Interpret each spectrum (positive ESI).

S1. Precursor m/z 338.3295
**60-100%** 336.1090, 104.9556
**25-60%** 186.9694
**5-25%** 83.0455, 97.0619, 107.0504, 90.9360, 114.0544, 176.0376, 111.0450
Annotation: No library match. No confident formula. RT 6.8 min.

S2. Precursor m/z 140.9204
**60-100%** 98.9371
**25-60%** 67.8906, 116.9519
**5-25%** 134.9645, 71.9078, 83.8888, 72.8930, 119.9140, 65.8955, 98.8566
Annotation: Reads as inorganic or metal-containing ion. Confidence 0.80. RT 9.8 min.

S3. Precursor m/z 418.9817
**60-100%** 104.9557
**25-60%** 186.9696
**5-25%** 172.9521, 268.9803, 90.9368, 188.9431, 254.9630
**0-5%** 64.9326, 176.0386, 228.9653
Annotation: Reads as inorganic or metal-containing ion. Confidence 0.80. RT 9.5 min.

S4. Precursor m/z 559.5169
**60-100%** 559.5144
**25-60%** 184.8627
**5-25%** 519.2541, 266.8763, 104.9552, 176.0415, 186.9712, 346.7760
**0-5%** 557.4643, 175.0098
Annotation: Reads as inorganic or metal-containing ion. Confidence 0.80. RT 7.3 min.

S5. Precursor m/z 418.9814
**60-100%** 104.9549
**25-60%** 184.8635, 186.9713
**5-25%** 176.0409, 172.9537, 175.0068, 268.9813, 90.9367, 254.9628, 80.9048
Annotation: Reads as inorganic or metal-containing ion. Confidence 0.80. RT 7.2 min.

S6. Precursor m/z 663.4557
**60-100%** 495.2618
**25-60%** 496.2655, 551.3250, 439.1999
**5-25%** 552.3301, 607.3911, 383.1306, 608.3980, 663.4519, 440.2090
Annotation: Tentative composition C42H64O4P+. This spectrum alone may not be enough to confirm it. RT 8.4 min.

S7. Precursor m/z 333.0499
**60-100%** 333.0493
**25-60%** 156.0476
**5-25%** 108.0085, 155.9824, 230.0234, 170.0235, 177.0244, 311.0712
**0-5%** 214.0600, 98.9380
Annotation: Reads as inorganic or metal-containing ion. A better scan would help confirm this. Confidence 0.69. RT 3.3 min.

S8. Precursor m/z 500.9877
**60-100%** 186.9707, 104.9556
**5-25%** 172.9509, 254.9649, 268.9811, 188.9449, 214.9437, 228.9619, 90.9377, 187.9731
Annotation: Reads as inorganic or metal-containing ion. Confidence 0.80. RT 9.5 min.

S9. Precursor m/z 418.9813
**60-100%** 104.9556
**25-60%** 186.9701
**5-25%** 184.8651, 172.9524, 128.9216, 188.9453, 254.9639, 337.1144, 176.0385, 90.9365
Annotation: Reads as inorganic or metal-containing ion. Confidence 0.80. RT 6.3 min.

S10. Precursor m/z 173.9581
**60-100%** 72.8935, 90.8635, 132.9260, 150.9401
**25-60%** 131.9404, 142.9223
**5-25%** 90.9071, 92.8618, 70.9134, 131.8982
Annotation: Reads as inorganic or metal-containing ion. Confidence 0.80. RT 9.6 min.

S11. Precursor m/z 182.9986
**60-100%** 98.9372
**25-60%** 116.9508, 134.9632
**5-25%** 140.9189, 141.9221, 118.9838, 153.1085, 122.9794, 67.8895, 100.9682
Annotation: Reads as inorganic or metal-containing ion. Confidence 0.80. RT 9.9 min.

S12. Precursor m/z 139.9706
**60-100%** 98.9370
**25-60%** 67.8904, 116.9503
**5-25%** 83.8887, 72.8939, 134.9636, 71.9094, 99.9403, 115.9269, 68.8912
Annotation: Reads as inorganic or metal-containing ion. Confidence 0.80. RT 9.7 min.

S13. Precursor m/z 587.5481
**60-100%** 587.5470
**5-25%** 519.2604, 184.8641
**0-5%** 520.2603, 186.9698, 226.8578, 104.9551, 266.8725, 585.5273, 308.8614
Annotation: Reads as inorganic or metal-containing ion. A better scan would help confirm this. Confidence 0.78. RT 6.9 min.

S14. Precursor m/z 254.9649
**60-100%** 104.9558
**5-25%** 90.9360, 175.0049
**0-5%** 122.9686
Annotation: Reads as inorganic or metal-containing ion. Confidence 0.80. RT 7.6 min.

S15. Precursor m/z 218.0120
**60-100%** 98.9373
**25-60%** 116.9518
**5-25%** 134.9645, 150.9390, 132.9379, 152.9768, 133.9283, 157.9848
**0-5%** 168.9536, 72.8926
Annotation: Reads as inorganic or metal-containing ion. Confidence 0.80. RT 3.4 min.

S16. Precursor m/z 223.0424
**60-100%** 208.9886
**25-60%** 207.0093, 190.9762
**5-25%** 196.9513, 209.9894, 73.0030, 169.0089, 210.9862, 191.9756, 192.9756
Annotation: Reads as inorganic or metal-containing ion. A better scan would help confirm this. Confidence 0.69. RT 4.0 min.

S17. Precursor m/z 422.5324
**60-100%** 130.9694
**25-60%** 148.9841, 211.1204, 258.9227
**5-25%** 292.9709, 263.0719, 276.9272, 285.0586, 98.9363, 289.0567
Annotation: Reads as inorganic or metal-containing ion. A better scan would help confirm this. Confidence 0.78. RT 3.1 min.

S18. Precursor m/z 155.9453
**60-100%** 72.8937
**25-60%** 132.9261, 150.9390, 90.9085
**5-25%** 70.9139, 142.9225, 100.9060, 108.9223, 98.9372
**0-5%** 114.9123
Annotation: Reads as inorganic or metal-containing ion. Confidence 0.80. RT 9.6 min.

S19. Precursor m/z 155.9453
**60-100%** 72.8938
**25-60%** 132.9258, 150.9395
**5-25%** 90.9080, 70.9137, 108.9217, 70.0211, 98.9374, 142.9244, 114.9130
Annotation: Reads as inorganic or metal-containing ion. Confidence 0.80. RT 10.0 min.

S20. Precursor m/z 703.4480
**60-100%** 495.2627 [C28H41NaO4P+], 607.3874 [C36H57NaO4P+], 551.3289
**25-60%** 663.4532, 439.1959
**5-25%** 496.2702 [C28H42NaO4P+•], 552.3257, 254.9626, 608.3947, 383.1342
Annotation: Tentative composition C42H65NaO5P+. Confidence 0.87. RT 8.5 min.

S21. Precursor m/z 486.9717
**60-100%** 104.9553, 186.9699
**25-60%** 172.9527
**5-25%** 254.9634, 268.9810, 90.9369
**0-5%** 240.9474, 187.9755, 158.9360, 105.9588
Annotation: Reads as inorganic or metal-containing ion. Confidence 0.80. RT 9.4 min.

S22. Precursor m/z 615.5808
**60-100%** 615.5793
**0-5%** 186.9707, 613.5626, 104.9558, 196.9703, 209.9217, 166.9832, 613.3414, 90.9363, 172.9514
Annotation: Reads as inorganic or metal-containing ion. Confidence 0.80. RT 8.8 min.

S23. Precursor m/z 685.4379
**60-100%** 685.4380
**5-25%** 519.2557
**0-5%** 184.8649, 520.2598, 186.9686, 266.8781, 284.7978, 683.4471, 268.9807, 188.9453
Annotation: Tentative composition C42H63NaO4P+. Another ion of the same compound would help confirm this. RT 6.9 min.

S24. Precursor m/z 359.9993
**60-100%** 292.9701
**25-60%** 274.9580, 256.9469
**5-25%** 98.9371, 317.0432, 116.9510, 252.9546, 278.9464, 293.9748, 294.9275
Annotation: Reads as inorganic or metal-containing ion. Confidence 0.80. RT 9.8 min.

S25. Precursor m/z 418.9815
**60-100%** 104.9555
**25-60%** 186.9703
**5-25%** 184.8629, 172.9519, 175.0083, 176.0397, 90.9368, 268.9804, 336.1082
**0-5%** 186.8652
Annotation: Reads as inorganic or metal-containing ion. Confidence 0.80. RT 7.8 min.

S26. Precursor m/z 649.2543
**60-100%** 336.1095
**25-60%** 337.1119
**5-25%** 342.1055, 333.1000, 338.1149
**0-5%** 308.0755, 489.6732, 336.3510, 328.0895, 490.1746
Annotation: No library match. Ranked ion formulas (unconfirmed): C36H38N2NaO8+ (87% of fragment height). RT 4.4 min.

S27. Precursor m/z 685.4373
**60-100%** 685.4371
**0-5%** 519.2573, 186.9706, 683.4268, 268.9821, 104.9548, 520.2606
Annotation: Tentative composition C42H63NaO4P+. Another ion of the same compound would help confirm this. RT 8.1 min.

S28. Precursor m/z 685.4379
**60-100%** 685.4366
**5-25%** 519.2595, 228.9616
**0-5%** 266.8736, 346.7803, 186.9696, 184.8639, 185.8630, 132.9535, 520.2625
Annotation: Tentative composition C42H63NaO4P+. Another ion of the same compound would help confirm this. RT 6.5 min.

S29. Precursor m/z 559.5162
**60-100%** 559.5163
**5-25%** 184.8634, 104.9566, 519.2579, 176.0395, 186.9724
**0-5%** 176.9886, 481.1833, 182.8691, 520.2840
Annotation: Reads as inorganic or metal-containing ion. Confidence 0.80. RT 7.9 min.

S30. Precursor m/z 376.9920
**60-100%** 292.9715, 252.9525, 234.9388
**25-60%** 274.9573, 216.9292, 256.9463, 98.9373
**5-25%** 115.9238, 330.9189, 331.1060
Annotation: Reads as inorganic or metal-containing ion. Confidence 0.80. RT 9.8 min.

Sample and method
Instrument: impact HD
Run type: pooled QC
Title: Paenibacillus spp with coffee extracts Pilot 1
Tags: Paenibacillus, Coffee
